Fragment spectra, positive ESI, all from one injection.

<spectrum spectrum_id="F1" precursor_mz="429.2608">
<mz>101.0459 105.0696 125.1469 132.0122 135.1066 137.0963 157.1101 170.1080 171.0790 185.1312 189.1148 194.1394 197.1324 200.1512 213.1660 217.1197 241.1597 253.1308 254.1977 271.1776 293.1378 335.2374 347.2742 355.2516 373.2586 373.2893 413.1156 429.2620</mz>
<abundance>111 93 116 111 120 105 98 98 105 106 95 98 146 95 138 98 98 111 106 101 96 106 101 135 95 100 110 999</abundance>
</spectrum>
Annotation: Tentative composition C24H38NaO5+. This scan alone may not settle the call. Eluted at 5.2 min.

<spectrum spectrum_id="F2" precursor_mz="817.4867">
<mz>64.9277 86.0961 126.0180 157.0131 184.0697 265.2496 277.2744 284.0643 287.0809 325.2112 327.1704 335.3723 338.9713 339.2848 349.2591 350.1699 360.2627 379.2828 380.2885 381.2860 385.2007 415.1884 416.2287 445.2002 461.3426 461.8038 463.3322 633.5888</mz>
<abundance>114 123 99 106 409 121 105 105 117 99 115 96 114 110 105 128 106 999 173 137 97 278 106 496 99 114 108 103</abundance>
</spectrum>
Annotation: Small ions: 126.0180 C5H4NO3+, 86.0961 C5H12N+. Formula: undetermined. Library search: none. Eluted at 8.7 min.

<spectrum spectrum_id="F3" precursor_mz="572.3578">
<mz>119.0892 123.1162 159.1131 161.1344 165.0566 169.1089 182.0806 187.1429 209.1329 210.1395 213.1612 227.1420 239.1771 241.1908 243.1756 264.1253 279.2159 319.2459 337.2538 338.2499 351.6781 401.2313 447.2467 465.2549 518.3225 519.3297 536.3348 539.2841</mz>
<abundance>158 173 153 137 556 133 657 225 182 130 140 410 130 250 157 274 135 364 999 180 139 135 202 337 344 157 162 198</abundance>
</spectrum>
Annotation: Likely Tyr-CA, CC(CCC(=O)NC(Cc1ccc(O)cc1)C(=O)O)C1CCC2C3C(O)CC4CC(O)CCC4(C)C3CC(O)C12C or a close isomer (C33H49NO7, [M+H]+). Eluted at 5.3 min.
Structure candidates for C33H49NO7 [M+H]+, most likely first: 43% Tyr-CA, CC(CCC(=O)NC(Cc1ccc(O)cc1)C(=O)O)C1CCC2C3C(O)CC4CC(O)CCC4(C)C3CC(O)C12C | 57% not listed
Fragment ions: 123.1162: C9H15+ | 165.0566: C12H7N+• | 182.0806: C9H12NO3+ | 209.1329: C16H17+ | 210.1395: C16H18+• | 227.1420: C16H19O+ | 243.1756: C17H23O+ | 279.2159: C14H31O5+ | 319.2459: C17H35O5+ | 337.2538: C24H33O+ | 338.2499: C23H32NO+ | 401.2313: C24H33O5+ | 518.3225: C30H46O7+• | 519.3297: C30H47O7+ (C3H3N lost) | 536.3348: C33H46NO5+ (2 H2O lost)

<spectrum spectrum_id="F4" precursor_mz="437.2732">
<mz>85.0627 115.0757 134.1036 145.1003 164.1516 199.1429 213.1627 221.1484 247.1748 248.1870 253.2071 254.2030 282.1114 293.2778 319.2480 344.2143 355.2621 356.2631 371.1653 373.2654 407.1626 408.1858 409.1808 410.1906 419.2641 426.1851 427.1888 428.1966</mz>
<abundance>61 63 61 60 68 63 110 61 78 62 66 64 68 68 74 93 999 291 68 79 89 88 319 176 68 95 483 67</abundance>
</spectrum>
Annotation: Small ions: 145.1003 C11H13+, 115.0757 C6H11O2+. Formula: undetermined. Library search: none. Eluted at 5.6 min.

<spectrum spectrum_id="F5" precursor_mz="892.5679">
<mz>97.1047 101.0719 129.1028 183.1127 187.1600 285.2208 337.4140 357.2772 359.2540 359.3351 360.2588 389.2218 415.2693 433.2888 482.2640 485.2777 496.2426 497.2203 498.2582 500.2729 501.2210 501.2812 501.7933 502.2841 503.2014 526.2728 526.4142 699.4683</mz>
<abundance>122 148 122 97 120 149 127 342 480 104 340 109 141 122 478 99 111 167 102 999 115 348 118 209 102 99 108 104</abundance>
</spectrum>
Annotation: Small ions: 129.1028 C6H13N2O+, 101.0719 C4H9N2O+. Formula: undetermined. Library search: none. Eluted at 6.3 min.

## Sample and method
Species: Mus musculus
Acquired on: maXis
Run details: health: healthy; genotype: specific pathogen free; extract: ethanol-water (9:1); sex: female; method: extraction ethanol-water (9:1); C18 positive ESI
Project: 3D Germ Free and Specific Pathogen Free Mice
